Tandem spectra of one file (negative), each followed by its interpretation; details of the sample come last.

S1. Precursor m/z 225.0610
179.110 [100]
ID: Best ion formula, uncertain: C7H13O8-. This scan alone may not settle the call. Some main peaks are unassigned, so the spectrum may be mixed. RT 95 s. Collision energy 35.

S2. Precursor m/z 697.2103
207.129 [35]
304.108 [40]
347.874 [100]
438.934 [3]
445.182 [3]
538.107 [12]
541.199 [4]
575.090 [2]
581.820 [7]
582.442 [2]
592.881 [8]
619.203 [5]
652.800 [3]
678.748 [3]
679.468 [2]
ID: Best ion formula, uncertain: C32H37N6O8S2-. This ion alone may not settle the call. Some main peaks are unassigned, so the spectrum may be mixed. RT 99 s. Collision energy 35.

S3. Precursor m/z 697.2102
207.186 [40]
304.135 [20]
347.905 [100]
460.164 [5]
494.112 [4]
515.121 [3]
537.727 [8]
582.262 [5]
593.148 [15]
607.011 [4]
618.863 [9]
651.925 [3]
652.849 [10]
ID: Best ion formula, uncertain: C32H37N6O8S2-. This ion alone may not settle the call. Some main peaks are unassigned, so the spectrum may be mixed. RT 101 s. Collision energy 35.

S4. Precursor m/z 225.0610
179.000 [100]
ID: Best ion formula, uncertain: C7H13O8-. This scan alone may not settle the call. Some main peaks are unassigned, so the spectrum may be mixed. RT 101 s. Collision energy 35.

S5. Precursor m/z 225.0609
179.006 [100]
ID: Best ion formula, uncertain: C7H13O8-. This scan alone may not settle the call. Some main peaks are unassigned, so the spectrum may be mixed. RT 102 s. Collision energy 35.

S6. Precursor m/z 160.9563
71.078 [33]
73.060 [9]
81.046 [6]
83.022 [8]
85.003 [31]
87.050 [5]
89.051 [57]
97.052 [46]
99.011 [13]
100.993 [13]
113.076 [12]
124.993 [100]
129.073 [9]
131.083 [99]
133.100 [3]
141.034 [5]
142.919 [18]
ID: Best ion formula, uncertain: C6H3Cl2O-. Possibly formed in the source. Some main peaks are unassigned, so the spectrum may be mixed. RT 103 s. Collision energy 35.

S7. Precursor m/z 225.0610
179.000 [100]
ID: Best ion formula, uncertain: C7H13O8-. This scan alone may not settle the call. Some main peaks are unassigned, so the spectrum may be mixed. RT 104 s. Collision energy 35.

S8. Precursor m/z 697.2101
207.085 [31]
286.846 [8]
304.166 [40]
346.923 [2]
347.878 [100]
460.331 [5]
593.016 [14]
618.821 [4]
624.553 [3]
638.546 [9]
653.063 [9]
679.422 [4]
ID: Best ion formula, uncertain: C32H37N6O8S2-. This ion alone may not settle the call. Some main peaks are unassigned, so the spectrum may be mixed. RT 104 s. Collision energy 35.

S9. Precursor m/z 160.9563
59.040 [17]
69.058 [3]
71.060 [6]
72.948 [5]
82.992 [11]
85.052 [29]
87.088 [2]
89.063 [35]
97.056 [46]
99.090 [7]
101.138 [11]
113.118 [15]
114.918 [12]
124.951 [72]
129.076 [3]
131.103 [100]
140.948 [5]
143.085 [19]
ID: Best ion formula, uncertain: C6H3Cl2O-. Possibly formed in the source. Some main peaks are unassigned, so the spectrum may be mixed. RT 106 s. Collision energy 35.

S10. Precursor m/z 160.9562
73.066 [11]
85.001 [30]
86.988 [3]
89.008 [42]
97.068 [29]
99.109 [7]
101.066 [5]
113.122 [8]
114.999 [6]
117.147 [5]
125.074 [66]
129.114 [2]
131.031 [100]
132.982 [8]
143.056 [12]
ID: Composition C6H3Cl2O-; not identified further. Possibly formed in the source. Some main peaks are unassigned, so the spectrum may be mixed. RT 108 s. Collision energy 35.

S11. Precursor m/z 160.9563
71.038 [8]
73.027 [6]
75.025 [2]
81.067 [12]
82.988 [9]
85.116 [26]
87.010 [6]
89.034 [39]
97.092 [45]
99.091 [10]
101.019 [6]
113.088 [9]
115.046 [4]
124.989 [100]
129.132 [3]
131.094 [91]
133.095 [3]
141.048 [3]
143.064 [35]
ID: Best ion formula, uncertain: C6H3Cl2O-. Possibly formed in the source. Some main peaks are unassigned, so the spectrum may be mixed. RT 110 s. Collision energy 35.

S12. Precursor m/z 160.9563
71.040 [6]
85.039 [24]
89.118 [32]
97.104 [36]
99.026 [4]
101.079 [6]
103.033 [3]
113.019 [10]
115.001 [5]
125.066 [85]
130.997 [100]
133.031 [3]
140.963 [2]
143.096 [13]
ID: Best ion formula, uncertain: C6H3Cl2O-. Possibly formed in the source. Some main peaks are unassigned, so the spectrum may be mixed. RT 112 s. Collision energy 35.

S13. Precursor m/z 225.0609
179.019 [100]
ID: Best ion formula, uncertain: C7H13O8-. This scan alone may not settle the call. RT 113 s. Collision energy 35.
Annotated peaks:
  179.019 = C5H7O7-

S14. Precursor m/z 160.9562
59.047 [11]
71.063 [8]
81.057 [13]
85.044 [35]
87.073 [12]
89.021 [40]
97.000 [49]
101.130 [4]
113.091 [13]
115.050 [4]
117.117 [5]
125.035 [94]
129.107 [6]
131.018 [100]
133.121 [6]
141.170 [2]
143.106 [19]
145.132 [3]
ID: Best ion formula, uncertain: C6H3Cl2O-. Possibly formed in the source. Some main peaks are unassigned, so the spectrum may be mixed. RT 115 s. Collision energy 35.

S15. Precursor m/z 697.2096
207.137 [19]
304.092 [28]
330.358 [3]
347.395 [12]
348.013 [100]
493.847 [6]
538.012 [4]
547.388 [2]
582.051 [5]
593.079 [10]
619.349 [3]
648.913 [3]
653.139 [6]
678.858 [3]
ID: Tentatively Ampicillin, CC1(C)SC2C(NC(=O)C(N)c3ccccc3)C(=O)N2C1C(=O)O or a related isomer (C16H19N3O4S, [2M-H]-). This ion alone may not settle the call. RT 115 s. Collision energy 35.

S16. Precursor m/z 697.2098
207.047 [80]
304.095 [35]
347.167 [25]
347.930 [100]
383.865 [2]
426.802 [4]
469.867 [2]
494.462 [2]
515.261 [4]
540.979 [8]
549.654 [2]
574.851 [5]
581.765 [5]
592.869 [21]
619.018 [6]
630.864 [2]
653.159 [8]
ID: Tentatively Ampicillin, CC1(C)SC2C(NC(=O)C(N)c3ccccc3)C(=O)N2C1C(=O)O or a related isomer (C16H19N3O4S, [2M-H]-). This ion alone may not settle the call. RT 117 s. Collision energy 35.

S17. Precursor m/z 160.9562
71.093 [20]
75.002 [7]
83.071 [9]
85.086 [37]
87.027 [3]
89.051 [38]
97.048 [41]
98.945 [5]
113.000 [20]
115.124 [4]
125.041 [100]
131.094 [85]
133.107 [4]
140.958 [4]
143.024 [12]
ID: Best ion formula, uncertain: C6H3Cl2O-. Possibly formed in the source. Some main peaks are unassigned, so the spectrum may be mixed. RT 117 s. Collision energy 35.

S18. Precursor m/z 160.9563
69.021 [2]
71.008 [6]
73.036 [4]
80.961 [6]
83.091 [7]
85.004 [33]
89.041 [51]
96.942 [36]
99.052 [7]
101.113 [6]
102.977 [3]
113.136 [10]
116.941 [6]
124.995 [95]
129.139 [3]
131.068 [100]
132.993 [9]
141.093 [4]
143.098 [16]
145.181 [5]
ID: Best ion formula, uncertain: C6H3Cl2O-. Possibly formed in the source. Some main peaks are unassigned, so the spectrum may be mixed. RT 118 s. Collision energy 35.

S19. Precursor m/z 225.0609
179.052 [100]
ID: Best ion formula, uncertain: C7H13O8-. This scan alone may not settle the call. RT 120 s. Collision energy 35.

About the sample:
Listed for the study as a whole: Jatropha curcas, blank sample
MS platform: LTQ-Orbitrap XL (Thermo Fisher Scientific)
This injection: isolate: KDRI2022_SE15_JC0002; tissue: fruit; organism: Jatropha curcas; dev stage: stage 2
Dataset: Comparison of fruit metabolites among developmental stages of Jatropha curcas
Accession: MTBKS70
